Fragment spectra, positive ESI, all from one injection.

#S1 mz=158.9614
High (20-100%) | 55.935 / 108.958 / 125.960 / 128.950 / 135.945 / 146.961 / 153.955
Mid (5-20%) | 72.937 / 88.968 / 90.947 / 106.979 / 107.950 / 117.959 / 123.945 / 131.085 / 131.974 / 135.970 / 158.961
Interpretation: Reads as inorganic or metal-containing ion. Elutes at 8.4 min.

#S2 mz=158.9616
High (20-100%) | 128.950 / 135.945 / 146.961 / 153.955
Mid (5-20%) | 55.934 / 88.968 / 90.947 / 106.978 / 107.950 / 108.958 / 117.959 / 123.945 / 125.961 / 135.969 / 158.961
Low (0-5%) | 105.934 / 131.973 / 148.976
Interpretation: Reads as inorganic or metal-containing ion. Elutes at 7.8 min.

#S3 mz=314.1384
High (20-100%) | 268.096 [C16H14NO3+ (loss of C2H6O)] / 286.106 [C16H16NO4+ (loss of C2H4)]
Mid (5-20%) | 287.109
Low (0-5%) | 269.099
Interpretation: Likely Coumarin 314, CCOC(=O)c1cc2cc3c4c(c2oc1=O)CCCN4CCC3 (C18H19NO4, [M+H]+). Likely class: Coumarins and derivatives. Elutes at 8.4 min.
Chance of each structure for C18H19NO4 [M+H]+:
Coumarin 314, CCOC(=O)c1cc2cc3c4c(c2oc1=O)CCCN4CCC3 (0.86)
something else (0.14)

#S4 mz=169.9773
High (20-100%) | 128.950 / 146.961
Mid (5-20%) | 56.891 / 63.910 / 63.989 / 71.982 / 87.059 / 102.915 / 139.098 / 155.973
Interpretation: Reads as inorganic or metal-containing ion. This scan alone may not settle the call. Elutes at 6.6 min.

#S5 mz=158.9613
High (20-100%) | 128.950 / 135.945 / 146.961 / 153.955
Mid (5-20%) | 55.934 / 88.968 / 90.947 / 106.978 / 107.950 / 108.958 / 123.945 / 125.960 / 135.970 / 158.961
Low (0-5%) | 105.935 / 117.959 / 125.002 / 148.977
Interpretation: Reads as inorganic or metal-containing ion. Elutes at 6.8 min.

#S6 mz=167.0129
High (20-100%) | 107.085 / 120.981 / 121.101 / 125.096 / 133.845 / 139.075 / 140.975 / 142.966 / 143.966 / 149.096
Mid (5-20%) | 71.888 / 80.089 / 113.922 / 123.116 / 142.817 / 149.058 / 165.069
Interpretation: Reads as inorganic or metal-containing ion. This scan alone may not settle the call. Elutes at 8.1 min.

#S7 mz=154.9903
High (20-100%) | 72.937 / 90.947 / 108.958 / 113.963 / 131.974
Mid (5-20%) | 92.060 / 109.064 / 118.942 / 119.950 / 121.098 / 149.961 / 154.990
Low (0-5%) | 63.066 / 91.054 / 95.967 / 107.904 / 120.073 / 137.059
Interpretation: Reads as inorganic or metal-containing ion. Elutes at 7.4 min.

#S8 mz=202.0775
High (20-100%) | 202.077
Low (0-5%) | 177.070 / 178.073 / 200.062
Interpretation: Probably not a sample metabolite as such: calcium adduct ion, CaC10H14N2+. Elutes at 6.3 min.

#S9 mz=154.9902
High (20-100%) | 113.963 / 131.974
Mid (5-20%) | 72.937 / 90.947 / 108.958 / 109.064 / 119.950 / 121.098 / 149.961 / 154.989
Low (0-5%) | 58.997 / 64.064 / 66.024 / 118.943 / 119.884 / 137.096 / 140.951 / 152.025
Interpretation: Reads as inorganic or metal-containing ion. Elutes at 6.2 min.

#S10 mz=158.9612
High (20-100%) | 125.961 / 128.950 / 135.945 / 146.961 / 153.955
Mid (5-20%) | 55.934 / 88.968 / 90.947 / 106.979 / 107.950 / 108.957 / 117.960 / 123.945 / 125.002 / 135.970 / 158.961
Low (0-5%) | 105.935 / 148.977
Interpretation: Reads as inorganic or metal-containing ion. Elutes at 6.2 min.

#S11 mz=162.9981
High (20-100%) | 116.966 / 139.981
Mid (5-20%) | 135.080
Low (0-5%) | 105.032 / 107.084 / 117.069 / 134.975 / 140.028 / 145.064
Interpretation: Reads as inorganic or metal-containing ion. Elutes at 6.8 min.

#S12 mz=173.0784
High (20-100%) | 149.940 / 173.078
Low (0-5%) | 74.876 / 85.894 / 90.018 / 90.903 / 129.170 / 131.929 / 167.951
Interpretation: Ion formula probably C6H14NaO4+. Elutes at 7.0 min.

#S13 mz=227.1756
High (20-100%) | 100.112 [C6H14N+ (loss of C6H9NO2)] / 209.164 [C12H21N2O+ (loss of H2O)] / 227.175 [precursor]
Low (0-5%) | 50.061 / 117.138 / 147.129
Interpretation: [M+H]+ of C12H22N2O2; best candidate, uncertain: 1,8-diazacyclotetradecane-2,7-dione, O=C1CCCCC(=O)NCCCCCCN1. Elutes at 7.7 min.
Chance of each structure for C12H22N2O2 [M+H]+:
1,8-diazacyclotetradecane-2,7-dione, O=C1CCCCC(=O)NCCCCCCN1 (0.64)
something else (0.36)

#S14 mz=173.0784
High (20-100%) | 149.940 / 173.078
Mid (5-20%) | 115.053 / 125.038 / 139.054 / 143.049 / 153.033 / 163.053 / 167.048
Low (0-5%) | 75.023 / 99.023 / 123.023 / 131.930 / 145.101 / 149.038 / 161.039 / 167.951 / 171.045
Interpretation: No confident match or formula. Elutes at 6.3 min.

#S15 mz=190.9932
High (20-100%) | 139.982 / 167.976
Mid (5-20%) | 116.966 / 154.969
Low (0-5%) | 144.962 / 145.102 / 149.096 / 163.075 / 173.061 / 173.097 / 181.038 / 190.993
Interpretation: Reads as inorganic or metal-containing ion. Elutes at 5.9 min.

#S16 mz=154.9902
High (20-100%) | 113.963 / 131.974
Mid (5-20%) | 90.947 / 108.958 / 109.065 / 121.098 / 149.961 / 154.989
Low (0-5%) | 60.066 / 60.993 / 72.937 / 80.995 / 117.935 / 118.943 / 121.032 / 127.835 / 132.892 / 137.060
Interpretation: Reads as inorganic or metal-containing ion. Elutes at 7.0 min.

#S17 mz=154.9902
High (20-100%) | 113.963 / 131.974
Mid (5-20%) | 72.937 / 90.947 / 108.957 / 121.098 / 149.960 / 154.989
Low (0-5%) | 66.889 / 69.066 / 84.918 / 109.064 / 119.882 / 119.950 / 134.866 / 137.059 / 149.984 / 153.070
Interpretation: Reads as inorganic or metal-containing ion. Elutes at 6.6 min.

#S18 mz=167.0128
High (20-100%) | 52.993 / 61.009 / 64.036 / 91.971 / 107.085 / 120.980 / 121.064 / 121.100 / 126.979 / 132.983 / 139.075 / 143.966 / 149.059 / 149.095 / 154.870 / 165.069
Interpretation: Reads as inorganic or metal-containing ion. This scan alone may not settle the call. Elutes at 6.0 min.

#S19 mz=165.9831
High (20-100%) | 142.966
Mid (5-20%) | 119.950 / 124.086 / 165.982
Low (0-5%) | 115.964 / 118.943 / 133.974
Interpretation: Reads as inorganic or metal-containing ion. This scan alone may not settle the call. Elutes at 8.3 min.

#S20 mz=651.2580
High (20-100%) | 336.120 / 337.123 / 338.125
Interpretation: Tentative formulas, best first: C37H40NaO9+ 0.09. Elutes at 8.5 min.

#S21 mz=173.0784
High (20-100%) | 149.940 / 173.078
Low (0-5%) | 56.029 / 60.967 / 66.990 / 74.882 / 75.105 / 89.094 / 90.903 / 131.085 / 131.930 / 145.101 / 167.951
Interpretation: Ion formula probably C6H14NaO4+. Elutes at 5.9 min.

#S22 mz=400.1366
High (20-100%) | 185.041 [C6H10NaO5+] / 216.101 [C13H14NO2+ (loss of C6H9NaO5)] / 239.091 [C12H15O5+ (loss of C7H8NNaO2)]
Mid (5-20%) | 226.083 [C12H13NNaO2+ (loss of C7H10O5)] / 238.083 [C13H13NNaO2+ (loss of C6H10O5)] / 240.099 [C13H15NNaO2+ (loss of C6H8O5)] / 400.135 [precursor]
Low (0-5%) | 139.000 / 153.016 / 204.100 / 256.094
Interpretation: Likely formula C19H23NO7 ([M+Na]+, ion C19H23NNaO7+). Elutes at 5.8 min.

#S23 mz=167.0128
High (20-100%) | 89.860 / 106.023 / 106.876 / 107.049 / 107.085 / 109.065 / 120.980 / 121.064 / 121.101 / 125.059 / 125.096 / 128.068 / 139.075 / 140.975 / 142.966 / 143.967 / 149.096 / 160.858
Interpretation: Reads as inorganic or metal-containing ion. This scan alone may not settle the call. Elutes at 6.8 min.

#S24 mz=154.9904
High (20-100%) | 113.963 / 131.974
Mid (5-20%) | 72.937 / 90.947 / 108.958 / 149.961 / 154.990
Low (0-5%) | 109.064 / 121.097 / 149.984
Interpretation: Reads as inorganic or metal-containing ion. Elutes at 8.3 min.

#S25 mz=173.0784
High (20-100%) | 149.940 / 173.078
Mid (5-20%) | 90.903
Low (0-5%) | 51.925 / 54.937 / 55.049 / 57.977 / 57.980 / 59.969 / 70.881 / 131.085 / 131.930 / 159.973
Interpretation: Ion formula probably C6H14NaO4+. Elutes at 7.7 min.

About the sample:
Mass spectrometer: LTQ Orbitrap Elite
Run type: pooled QC
Data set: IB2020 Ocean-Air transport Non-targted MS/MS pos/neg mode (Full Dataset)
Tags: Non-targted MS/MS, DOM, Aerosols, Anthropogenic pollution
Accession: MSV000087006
